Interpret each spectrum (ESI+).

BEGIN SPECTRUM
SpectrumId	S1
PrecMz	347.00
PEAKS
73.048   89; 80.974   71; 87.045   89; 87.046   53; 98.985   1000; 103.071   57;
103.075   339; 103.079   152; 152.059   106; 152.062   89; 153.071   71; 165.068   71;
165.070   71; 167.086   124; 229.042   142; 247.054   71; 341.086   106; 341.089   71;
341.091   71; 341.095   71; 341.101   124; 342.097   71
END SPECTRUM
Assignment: By mass alone: 87.045 C4H7O2+. RT = 13 s

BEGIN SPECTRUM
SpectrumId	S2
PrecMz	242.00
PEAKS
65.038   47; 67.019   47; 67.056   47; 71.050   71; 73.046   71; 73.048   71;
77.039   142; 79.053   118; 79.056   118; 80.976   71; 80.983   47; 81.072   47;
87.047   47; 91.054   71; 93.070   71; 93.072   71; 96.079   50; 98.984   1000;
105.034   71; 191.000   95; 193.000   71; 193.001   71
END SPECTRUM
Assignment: No annotation. RT = 45 s

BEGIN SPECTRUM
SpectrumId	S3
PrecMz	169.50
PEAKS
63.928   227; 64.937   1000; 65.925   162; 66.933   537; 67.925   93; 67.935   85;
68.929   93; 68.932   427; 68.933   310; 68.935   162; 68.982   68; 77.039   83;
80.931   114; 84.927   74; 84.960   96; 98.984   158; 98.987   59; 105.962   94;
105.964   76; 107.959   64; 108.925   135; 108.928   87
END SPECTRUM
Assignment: Likely inorganic or metal-containing ion. Estimated probability 0.80. RT = 73 s

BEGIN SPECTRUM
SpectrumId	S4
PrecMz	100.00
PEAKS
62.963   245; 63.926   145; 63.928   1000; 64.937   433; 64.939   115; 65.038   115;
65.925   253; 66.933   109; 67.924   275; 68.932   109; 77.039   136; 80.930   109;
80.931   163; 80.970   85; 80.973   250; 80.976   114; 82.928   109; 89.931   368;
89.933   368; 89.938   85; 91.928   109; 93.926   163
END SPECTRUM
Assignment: Likely inorganic or metal-containing ion. Estimated probability 0.65. RT = 74 s

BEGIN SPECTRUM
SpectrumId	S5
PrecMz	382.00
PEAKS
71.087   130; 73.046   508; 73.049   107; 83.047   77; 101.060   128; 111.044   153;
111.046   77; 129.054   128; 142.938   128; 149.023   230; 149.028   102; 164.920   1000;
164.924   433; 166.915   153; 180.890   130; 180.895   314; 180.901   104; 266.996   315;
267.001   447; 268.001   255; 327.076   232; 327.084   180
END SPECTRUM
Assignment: By mass alone: 129.054 C6H9O3+, 111.044 C6H7O2+, 101.060 C5H9O2+. RT = 96 s

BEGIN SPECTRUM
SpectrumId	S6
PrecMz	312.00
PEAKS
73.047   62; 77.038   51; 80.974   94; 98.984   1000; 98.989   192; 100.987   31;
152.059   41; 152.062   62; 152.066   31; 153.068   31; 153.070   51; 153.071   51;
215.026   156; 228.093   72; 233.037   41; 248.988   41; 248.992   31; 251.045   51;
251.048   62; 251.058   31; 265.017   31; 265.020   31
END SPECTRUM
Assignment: By mass alone: 77.038 C6H5+. RT = 108 s

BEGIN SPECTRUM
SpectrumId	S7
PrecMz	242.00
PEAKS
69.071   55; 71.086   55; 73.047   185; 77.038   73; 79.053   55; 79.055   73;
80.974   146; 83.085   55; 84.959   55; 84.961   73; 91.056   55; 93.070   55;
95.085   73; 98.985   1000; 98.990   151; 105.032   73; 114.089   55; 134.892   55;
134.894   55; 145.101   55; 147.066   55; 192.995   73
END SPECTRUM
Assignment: Unknown. RT = 229 s

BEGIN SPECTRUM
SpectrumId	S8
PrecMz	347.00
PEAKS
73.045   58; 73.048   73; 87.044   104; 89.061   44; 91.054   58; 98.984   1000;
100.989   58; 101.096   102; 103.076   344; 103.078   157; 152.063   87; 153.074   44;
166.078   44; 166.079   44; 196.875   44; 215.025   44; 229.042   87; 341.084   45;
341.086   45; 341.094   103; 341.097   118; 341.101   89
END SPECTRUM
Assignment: By mass alone: 91.054 C7H7+, 87.044 C4H7O2+. RT = 238 s

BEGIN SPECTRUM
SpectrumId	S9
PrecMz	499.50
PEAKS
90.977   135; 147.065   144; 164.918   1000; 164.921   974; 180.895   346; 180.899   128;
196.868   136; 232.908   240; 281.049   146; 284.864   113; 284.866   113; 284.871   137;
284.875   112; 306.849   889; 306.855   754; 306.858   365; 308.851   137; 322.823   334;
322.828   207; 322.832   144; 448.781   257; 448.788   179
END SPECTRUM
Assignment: Likely inorganic or metal-containing ion. Estimated probability 0.80. RT = 334 s

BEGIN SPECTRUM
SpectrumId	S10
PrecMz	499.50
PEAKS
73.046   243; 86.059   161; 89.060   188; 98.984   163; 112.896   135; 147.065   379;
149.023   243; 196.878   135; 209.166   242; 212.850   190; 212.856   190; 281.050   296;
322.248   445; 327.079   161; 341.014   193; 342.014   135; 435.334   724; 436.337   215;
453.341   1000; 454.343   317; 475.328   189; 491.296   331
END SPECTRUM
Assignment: By mass alone: 147.065 C6H11O4+, 89.060 C4H9O2+. Possible markers: 89.060 (polyethylene glycol unit). RT = 375 s

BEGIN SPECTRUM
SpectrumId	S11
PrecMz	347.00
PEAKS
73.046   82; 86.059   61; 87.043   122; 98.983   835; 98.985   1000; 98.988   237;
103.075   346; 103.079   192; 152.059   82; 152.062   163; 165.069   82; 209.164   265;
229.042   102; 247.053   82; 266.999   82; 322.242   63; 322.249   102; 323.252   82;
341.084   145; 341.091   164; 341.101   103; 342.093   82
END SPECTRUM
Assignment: No annotation. RT = 398 s

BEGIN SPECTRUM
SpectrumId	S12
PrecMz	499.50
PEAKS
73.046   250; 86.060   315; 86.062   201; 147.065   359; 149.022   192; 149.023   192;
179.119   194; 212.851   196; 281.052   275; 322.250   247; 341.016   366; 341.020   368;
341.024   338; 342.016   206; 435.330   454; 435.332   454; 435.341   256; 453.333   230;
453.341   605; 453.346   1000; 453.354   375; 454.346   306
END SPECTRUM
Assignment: By mass alone: 147.065 C6H11O4+, 86.060 C4H8NO+. RT = 433 s

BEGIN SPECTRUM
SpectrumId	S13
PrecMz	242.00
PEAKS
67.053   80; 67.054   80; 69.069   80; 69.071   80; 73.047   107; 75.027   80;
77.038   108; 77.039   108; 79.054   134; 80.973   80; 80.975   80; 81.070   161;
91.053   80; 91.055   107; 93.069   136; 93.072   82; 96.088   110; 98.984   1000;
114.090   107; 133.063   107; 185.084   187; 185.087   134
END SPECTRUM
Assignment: Not annotated. RT = 583 s

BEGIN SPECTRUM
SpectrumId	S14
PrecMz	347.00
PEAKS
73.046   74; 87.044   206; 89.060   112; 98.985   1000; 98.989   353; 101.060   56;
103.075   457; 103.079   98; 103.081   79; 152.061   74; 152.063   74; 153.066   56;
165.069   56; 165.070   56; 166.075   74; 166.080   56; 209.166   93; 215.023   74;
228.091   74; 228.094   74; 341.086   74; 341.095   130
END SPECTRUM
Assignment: By mass alone: 89.060 C4H9O2+. RT = 636 s

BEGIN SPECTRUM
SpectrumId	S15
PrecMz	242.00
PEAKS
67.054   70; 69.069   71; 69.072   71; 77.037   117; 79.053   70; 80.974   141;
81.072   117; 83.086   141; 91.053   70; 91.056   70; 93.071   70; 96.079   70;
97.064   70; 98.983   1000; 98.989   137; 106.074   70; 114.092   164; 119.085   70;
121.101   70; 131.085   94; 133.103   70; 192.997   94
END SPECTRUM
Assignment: Unassigned. RT = 729 s

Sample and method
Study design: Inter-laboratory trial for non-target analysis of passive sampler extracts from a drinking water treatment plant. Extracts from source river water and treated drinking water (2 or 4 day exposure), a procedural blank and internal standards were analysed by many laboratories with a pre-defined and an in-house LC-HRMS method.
Run type: blank
Method: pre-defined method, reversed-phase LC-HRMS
Keywords: Network
Repository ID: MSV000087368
